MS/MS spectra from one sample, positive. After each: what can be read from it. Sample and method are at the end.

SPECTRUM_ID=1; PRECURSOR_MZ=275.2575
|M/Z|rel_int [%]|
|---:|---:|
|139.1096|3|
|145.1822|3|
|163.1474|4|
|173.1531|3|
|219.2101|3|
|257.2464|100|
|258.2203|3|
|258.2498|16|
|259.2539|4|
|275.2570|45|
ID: C16H35O3+; most likely C16H34O3 as [M+H]+. No structure assigned. (p = 0.73). It comes off at 8.2 min.
Peak assignments: m/z 275.2570 precursor; m/z 257.2464 C16H33O2+

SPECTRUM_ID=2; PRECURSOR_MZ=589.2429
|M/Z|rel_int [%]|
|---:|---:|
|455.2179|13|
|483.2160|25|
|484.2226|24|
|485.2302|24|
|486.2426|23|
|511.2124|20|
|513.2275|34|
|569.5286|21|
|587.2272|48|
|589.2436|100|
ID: Best ion formula, uncertain: C35H33N4O5+. (p = 0.58). It comes off at 8.2 min.
Possible structures for C35H32N4O5 [M+H]+ (probability): C=Cc1c(C)c2cc3nc(c4c5[nH]c(cc6nc(cc1[nH]2)C(C)=C6CC)c(C)c5C(=O)C4C(=O)OC)C(C=CC(=O)O)=C3C, p=47%; none of these, p=53%
Peak assignments: m/z 589.2436 precursor; m/z 513.2275 C33H29N4O2+; m/z 511.2124 C33H27N4O2+; m/z 486.2426 C34H32NO2+; m/z 484.2226 C29H30N3O4+

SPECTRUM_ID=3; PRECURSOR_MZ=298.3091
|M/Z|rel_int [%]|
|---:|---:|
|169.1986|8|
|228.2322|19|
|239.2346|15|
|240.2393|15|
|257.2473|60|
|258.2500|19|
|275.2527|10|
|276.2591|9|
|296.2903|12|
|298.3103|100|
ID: Ion formula C19H40NO+; adduct and structure open. A better scan would help confirm this. It comes off at 8.2 min.

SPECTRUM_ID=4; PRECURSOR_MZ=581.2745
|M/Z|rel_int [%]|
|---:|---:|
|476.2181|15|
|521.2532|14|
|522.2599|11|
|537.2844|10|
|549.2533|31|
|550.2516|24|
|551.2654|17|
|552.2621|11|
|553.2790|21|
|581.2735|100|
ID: Mass differences fit CO to 553.2790, CO2 to 537.2844, C2H4O2 to 521.2532. It comes off at 8.3 min.

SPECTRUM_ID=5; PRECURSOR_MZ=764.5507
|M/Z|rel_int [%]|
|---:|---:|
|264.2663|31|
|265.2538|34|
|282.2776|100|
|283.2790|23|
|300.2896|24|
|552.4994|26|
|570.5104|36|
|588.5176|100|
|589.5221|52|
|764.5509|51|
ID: Mass differences fit C6H8O6 to 588.5176. It comes off at 8.8 min.

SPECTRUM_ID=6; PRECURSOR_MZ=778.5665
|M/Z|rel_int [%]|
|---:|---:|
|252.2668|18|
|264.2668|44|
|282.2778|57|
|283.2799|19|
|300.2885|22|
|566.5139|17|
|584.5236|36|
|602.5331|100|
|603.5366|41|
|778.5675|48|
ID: Mass differences fit C6H8O6 to 602.5331. It comes off at 9.0 min.

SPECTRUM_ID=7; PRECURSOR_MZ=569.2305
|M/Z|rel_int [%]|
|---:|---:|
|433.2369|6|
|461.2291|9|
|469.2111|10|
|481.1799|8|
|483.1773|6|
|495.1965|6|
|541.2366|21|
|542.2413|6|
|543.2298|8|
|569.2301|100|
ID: Mass differences fit CO to 541.2366. It comes off at 9.3 min.

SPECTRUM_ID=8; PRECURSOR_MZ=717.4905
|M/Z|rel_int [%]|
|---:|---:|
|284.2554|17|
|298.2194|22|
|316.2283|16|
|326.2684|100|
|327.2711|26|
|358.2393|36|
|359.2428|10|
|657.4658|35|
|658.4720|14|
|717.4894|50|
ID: Best ion formula, uncertain: C38H73N2O6S2+. (p = 0.51). It comes off at 10.6 min.
Peak assignments: m/z 717.4894 precursor; m/z 657.4658 C36H69N2O4S2+; m/z 358.2393 C19H36NO3S+; m/z 326.2684 C19H36NO3+; m/z 316.2283 C17H34NO2S+; m/z 298.2194 C17H32NOS+

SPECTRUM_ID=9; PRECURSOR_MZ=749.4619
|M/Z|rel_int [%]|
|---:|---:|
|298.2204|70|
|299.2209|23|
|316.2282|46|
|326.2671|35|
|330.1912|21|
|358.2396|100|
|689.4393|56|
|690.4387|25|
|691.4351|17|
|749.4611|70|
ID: Mass differences fit C2H4O2 to 689.4393. It comes off at 10.7 min.

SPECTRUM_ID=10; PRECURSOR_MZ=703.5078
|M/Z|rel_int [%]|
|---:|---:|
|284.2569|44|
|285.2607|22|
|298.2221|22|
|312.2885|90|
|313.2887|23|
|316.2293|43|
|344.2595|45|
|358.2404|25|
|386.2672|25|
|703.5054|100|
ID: No annotation. It comes off at 10.8 min.

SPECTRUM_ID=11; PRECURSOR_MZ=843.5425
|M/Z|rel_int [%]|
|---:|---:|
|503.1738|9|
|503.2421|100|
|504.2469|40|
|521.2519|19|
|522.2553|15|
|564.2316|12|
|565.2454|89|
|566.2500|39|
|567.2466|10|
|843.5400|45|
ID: C53H71N4O5+; most likely C53H70N4O5 as [M+H]+. No structure assigned. Class: Tetrapyrroles and derivatives. (p = 0.76). It comes off at 11.4 min.
Possible structures for C53H70N4O5 [M+H]+ (probability): Aristophyll-C, C=Cc1c(C)c2cc3nc(c4c5[nH]c(cc6nc(cc1[nH]2)C(C)=C6CC)c(C)c5C(=O)OC4=O)C(CCC(=O)OCC=C(C)CCCC(C)CCCC(C)CCCC(C)C)C3C, p=39%; C=CC1=C(C)c2cc3[nH]c(c4c5[nH]c(cc6nc(cc1n2)C(C)=C6CC)c(C)c5C(=O)OC4=O)C(CCC(=O)OCC(C)=CCCC(C)CCCC(C)CCCC(C)CC)C3C, p=5%; none of these, p=56%
Peak assignments: m/z 843.5400 precursor; m/z 565.2454 C33H33N4O5+; m/z 522.2553 C38H34O2+•; m/z 521.2519 C32H33N4O3+; m/z 503.2421 C32H31N4O2+

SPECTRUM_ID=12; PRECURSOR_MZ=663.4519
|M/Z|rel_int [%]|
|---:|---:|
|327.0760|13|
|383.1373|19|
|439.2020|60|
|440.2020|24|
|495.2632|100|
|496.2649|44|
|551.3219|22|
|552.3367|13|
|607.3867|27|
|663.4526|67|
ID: Likely Tris(2,4-di-tert-butylphenyl)phosphate, CC(C)(C)c1ccc(OP(=O)(Oc2ccc(C(C)(C)C)cc2C(C)(C)C)Oc2ccc(C(C)(C)C)cc2C(C)(C)C)c(C(C)(C)C)c1 (C42H63O4P, [M+H]+). Class: Organic phosphoric acids and derivatives. (p = 0.82). It comes off at 11.7 min.
Possible structures for C42H63O4P [M+H]+ (probability): Tris(2,4-di-tert-butylphenyl)phosphate, CC(C)(C)c1ccc(OP(=O)(Oc2ccc(C(C)(C)C)cc2C(C)(C)C)Oc2ccc(C(C)(C)C)cc2C(C)(C)C)c(C(C)(C)C)c1, p=82%; none of these, p=18%
Peak assignments: m/z 663.4526 precursor; m/z 607.3867 C38H56O4P+; m/z 552.3367 C34H49O4P+•; m/z 495.2632 C30H40O4P+; m/z 439.2020 C26H32O4P+; m/z 383.1373 C22H24O4P+; m/z 327.0760 C18H16O4P+

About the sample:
Sample origin: Alcyonacea (coral)
Instrument: maXis 4G
Preparation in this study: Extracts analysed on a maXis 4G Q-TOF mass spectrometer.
Method: maXis 4G, LC-MS/MS
Material: coral extract
Project: SIO coral
Tags: coral
